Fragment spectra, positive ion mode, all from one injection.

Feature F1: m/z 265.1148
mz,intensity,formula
84.9602,16,
85.0284,26,C4H5O2+
98.9861,17,
103.0547,7,C8H7+
105.0369,8,
116.0698,8,C5H10NO2+
116.9959,10,
120.0800,38,C8H10N+
130.0642,76,C9H8N+
132.0435,51,C8H6NO+
144.9913,26,
157.0755,90,C10H9N2+
158.0593,100,C10H8NO+
159.0626,11,
163.0025,23,
175.0855,80,C10H11N2O+ loss of CH7NaO3
176.0890,8,
181.0114,9,
Tentative composition C11H18N2NaO4+. Another ion of the same compound would help confirm this. Confidence 0.63. tR 138 s.

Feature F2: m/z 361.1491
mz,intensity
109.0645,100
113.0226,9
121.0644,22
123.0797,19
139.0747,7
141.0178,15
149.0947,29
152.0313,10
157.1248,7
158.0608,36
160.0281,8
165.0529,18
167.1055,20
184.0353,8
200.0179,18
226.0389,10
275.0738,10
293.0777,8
By mass alone: 113.0226 C5H5O3+. No formula scored well. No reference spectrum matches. tR 140 s.

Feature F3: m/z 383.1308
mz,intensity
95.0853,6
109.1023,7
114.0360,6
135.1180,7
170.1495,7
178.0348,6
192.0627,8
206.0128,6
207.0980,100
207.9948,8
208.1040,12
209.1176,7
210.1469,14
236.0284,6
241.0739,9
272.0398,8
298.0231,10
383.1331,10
Losses from the precursor: C6H8O6 to 207.0980. By mass alone: 95.0853 C7H11+. No formula scored well. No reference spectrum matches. tR 143 s.

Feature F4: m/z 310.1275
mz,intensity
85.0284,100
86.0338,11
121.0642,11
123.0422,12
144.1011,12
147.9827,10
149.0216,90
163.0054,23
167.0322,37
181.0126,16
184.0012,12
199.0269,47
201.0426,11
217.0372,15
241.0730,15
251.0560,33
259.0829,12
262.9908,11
Tentative composition C15H20NO6+. This scan alone may not settle the call. Much of the strong signal is not assigned to this ion. tR 144 s.

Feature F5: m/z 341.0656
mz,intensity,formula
71.9911,4,C2H2NS+
114.0369,100,C5H8NS+
115.0394,4,
119.0517,14,C5H11OS+
122.0273,6,C3H8NO2S+
130.0492,14,C5H8NO3+
148.0244,7,C5H10NS2+
178.0350,26,C6H12NOS2+
Tentatively Thujan-3-ol, CC(=O)NC(CSC(S)=NCCCC[S+](C)[O-])C(=O)O (C11H20N2O4S3, [M+H]+). Likely class: Carboxylic acids and derivatives. Confidence 0.64. tR 146 s.
Ranked candidates for C11H20N2O4S3 [M+H]+: 0.64 Thujan-3-ol, CC(=O)NC(CSC(S)=NCCCC[S+](C)[O-])C(=O)O | 0.36 other

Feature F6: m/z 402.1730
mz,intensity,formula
105.0349,7,
130.0634,6,C7H9NNa+
149.0930,6,C8H14NaO+
194.1150,8,C9H17NNaO2+
196.1304,100,C9H19NNaO2+
197.1358,8,
199.0205,21,C6H8NaO6+
208.1294,21,C10H19NNaO2+
217.0312,34,C6H10NaO7+
225.1098,8,C10H18NaO4+
226.1400,56,C10H21NNaO3+
227.1241,8,C10H20NaO4+
239.1049,10,
257.1165,25,
266.0323,7,
273.0610,6,
275.1268,35,
402.1737,36,C16H29NNaO9+ precursor
Tentative composition C16H29NNaO9+. Another ion of the same compound would help confirm this. Confidence 0.59. tR 155 s.

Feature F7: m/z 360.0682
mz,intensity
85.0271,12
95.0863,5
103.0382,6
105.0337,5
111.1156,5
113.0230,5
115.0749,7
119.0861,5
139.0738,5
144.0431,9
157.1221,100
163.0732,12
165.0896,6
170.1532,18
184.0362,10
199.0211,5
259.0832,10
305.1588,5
Losses from the precursor: C6H8O6 to 184.0362. By mass alone: 103.0382 C4H7O3+, 95.0863 C7H11+. No formula scored well. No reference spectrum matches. tR 160 s.

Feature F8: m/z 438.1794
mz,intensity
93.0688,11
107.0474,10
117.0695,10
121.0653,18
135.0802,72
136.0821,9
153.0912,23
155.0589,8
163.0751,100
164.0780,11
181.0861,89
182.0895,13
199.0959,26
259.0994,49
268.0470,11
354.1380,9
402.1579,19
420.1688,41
Losses from the precursor: H2O to 420.1688, 2 H2O to 402.1579. By mass alone: 121.0653 C8H9O+, 117.0695 C9H9+. Tentative formulas, best first: C20H29N3O6P+ (score 0.13, explains 97%). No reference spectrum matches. tR 166 s.

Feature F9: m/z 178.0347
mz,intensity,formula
71.9911,100,C2H2NS+
73.9871,5,
114.0368,43,C5H8NS+ loss of CH4OS
119.0519,7,C5H11OS+ loss of CHNS
130.0642,22,
Tentative composition C6H12NOS2+. May be an in-source fragment. Confidence 0.66. tR 169 s.

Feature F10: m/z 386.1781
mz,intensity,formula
170.1536,28,C10H20NO+
210.1462,100,C10H21NNaO2+
211.1491,10,
386.1780,17,C16H29NNaO8+ precursor
Tentative composition C16H29NNaO8+. Confidence 0.64. tR 173 s.

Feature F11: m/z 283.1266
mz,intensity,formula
84.0450,14,C4H6NO+
95.0486,4,C6H7O+
109.0643,100,C7H9O+
110.0676,5,
130.0495,35,C5H8NO3+
137.0598,19,C8H9O2+
143.0706,5,C7H11O3+
154.0856,7,C8H12NO2+
194.1178,5,C11H16NO2+ loss of C2H3NO3
223.9712,7,
225.9675,7,
Tentative composition C13H19N2O5+. This scan alone may not settle the call. Confidence 0.75. tR 174 s.

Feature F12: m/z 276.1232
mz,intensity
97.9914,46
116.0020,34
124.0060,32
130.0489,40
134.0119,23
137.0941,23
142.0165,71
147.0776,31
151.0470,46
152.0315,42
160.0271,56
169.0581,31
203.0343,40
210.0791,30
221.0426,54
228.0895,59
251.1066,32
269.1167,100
No formula scored well. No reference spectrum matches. tR 178 s.

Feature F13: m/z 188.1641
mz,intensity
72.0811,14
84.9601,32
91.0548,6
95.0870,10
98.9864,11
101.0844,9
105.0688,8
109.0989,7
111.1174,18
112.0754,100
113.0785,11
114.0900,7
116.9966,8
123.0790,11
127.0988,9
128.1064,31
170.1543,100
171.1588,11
Ion C10H22NO2+, likely [M+H]+ of C10H21NO2; structure open. Much of the strong signal is not assigned to this ion. tR 184 s.

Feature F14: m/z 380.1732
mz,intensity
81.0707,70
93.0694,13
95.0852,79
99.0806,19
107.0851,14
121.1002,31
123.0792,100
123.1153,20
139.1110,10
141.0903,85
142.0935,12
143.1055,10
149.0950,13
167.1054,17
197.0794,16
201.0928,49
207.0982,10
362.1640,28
Losses from the precursor: H2O to 362.1640. Tentative formulas, best first: C16H30NO7S+ (score 0.72, explains 91%). Top candidate: [M+H]+ of C16H29NO7S. Under C16H30NO7S+: fragment formulas: 362.1640 C16H28NO6S+, 201.0928 C10H17O2S+, 197.0794 C10H13O4+, 167.1054 C10H15O2+, 149.0950 C10H13O+, 143.1055 C8H15O2+, 141.0903 C8H13O2+, 139.1110 C9H15O+, 123.1153 C9H15+, 123.0792 C8H11O+, 121.1002 C9H13+, 107.0851 C8H11+, 99.0806 C6H11O+, 95.0852 C7H11+, 93.0694 C7H9+, 81.0707 C6H9+. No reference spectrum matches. tR 189 s.

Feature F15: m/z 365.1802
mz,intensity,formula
93.0704,20,C7H9+
95.0859,18,C7H11+
105.0702,20,C8H9+
107.0854,36,C8H11+
109.1013,36,C8H13+
121.1001,13,C9H13+
133.1007,32,C10H13+
135.1153,77,C10H15+
141.0175,100,C6H5O4+
145.1003,21,C11H13+
147.1160,23,C11H15+
149.1310,22,C11H17+
153.1276,56,C10H17O+
157.1031,14,
159.0291,15,C6H7O5+
159.1158,26,C12H15+
163.1110,13,C11H15O+
171.1368,44,C10H19O2+
Ion C16H29O9+, likely [M+H]+ of C16H28O9; structure open. Confidence 0.84. tR 197 s.

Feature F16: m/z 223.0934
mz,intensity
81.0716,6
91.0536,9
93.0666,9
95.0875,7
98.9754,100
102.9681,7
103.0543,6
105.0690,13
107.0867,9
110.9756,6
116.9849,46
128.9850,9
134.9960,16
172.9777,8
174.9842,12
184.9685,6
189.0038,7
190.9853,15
No formula scored well. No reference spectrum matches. tR 198 s.

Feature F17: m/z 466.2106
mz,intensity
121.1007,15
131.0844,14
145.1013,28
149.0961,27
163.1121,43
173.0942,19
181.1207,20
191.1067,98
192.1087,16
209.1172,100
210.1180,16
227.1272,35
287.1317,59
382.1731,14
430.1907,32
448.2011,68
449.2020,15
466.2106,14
Losses from the precursor: H2O to 448.2011, 2 H2O to 430.1907. By mass alone: 163.1121 C11H15O+, 145.1013 C11H13+, 121.1007 C9H13+. Tentative formulas, best first: C22H33N3O6P+ (score 0.08, explains 93%). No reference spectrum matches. tR 206 s.

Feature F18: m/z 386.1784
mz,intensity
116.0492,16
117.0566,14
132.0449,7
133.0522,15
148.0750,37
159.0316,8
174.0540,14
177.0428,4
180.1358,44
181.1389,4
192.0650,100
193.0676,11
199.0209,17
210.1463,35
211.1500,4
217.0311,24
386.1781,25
Losses from the precursor: C6H8O6 to 210.1463. By mass alone: 116.0492 C8H6N+. No formula scored well. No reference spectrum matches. tR 215 s.

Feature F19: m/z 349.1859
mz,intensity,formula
81.0705,28,C6H9+
85.0261,8,
93.0716,13,
95.0141,9,
95.0856,59,C7H11+
107.0855,22,C8H11+
109.1024,8,
135.1176,48,C10H15+
137.1322,100,C10H17+
141.0177,77,C6H5O4+
147.1154,10,C11H15+
153.1270,23,C10H17O+
155.1419,42,C10H19O+
159.0310,11,
171.0574,7,
189.0539,9,C11H9O3+
263.0964,10,
281.1076,16,
Ion C16H29O8+, likely [M+H]+ of C16H28O8; structure open. Confidence 0.83. tR 216 s.

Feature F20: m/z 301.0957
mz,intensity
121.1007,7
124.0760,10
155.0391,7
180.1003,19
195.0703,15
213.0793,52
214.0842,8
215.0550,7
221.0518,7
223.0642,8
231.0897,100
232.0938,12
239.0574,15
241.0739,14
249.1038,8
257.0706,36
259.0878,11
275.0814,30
Losses from the precursor: C2H4O2 to 241.0739. By mass alone: 124.0760 C7H10NO+, 121.1007 C9H13+. Tentative formulas, best first: C11H17N4O4S+ (score 0.18, explains 90%). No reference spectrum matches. tR 222 s.

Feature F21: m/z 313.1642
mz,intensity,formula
85.0279,15,C4H5O2+
95.0865,16,
105.0325,24,C7H5O+
107.0853,16,C8H11+
119.0876,18,
131.0853,14,C10H11+
143.0857,18,C11H11+
145.1003,21,C11H13+
147.1151,26,
149.0588,100,C9H9O2+
149.1328,16,C11H17+
153.0355,18,
159.0266,15,
159.1172,19,C12H15+
161.1306,12,
173.1315,14,C13H17+
185.1316,13,C14H17+
189.1257,13,C13H17O+
Tentatively 2-[2-[2-(2-methoxyethoxy)ethoxy]ethoxy]ethyl benzoate, COCCOCCOCCOCCOC(=O)c1ccccc1 (C16H24O6, [M+H]+). Likely class: Benzene and substituted derivatives. Confidence 0.67. tR 225 s.
Ranked candidates for C16H24O6 [M+H]+: 0.67 2-[2-[2-(2-methoxyethoxy)ethoxy]ethoxy]ethyl benzoate, COCCOCCOCCOCCOC(=O)c1ccccc1 | 0.33 other

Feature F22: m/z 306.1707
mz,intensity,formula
85.0290,100,C4H5O2+
119.0851,25,C9H11+
121.0994,19,
123.0426,9,C7H7O2+
131.0850,9,C10H11+
144.1012,10,C7H14NO2+
145.0647,48,C10H9O+
145.1014,17,C11H13+
147.0822,16,
147.1168,37,C11H15+
163.0760,17,C10H11O2+
163.1124,10,C11H15O+
165.1264,9,C11H17O+
167.1056,14,C10H15O2+
180.0996,10,
183.1349,19,
191.1058,15,C12H15O2+
247.0961,14,C14H15O4+ loss of C3H9N
Ion C17H24NO4+, likely [M+H-H2O]+ of C17H25NO5; structure open. This scan alone may not settle the call. Confidence 0.71. tR 228 s.
Ranked candidates for C17H25NO5 [M+H-H2O]+: 0.14 CC(C)(O)c1ccc(C(=O)OC(CC(=O)[O-])C[N+](C)(C)C)cc1 (in silico) | 0.86 other

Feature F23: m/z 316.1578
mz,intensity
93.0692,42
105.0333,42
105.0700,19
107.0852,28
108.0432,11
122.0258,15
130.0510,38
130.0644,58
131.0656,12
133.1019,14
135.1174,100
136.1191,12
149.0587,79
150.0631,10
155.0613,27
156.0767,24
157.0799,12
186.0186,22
By mass alone: 135.1174 C10H15+, 133.1019 C10H13+, 130.0644 C9H8N+, 107.0852 C8H11+, 105.0700 C8H9+, 93.0692 C7H9+. Possible markers: 130.0644 (indole methylene). No formula scored well. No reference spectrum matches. tR 230 s.

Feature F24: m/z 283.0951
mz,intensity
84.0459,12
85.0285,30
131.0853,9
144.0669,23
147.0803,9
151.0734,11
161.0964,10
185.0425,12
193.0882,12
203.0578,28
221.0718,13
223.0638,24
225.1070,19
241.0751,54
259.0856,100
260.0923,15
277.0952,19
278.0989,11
By mass alone: 131.0853 C10H11+, 85.0285 C4H5O2+. No formula scored well. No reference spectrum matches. tR 237 s.

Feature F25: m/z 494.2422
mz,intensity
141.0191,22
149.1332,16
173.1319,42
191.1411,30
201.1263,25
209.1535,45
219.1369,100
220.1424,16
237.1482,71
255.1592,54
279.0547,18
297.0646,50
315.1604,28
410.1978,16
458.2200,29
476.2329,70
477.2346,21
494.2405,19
Losses from the precursor: H2O to 476.2329, 2 H2O to 458.2200. By mass alone: 173.1319 C13H17+, 149.1332 C11H17+. Tentative formulas, best first: C31H32N3O3+ (score 0.49, explains 88%). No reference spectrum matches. tR 239 s.

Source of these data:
Species: Homo sapiens
Instrument: impact
Preparation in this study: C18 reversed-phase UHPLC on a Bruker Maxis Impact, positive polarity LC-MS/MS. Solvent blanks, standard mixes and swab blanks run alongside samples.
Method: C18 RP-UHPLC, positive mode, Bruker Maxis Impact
Material: Urine
Clinical group: type 1 diabetes
Title: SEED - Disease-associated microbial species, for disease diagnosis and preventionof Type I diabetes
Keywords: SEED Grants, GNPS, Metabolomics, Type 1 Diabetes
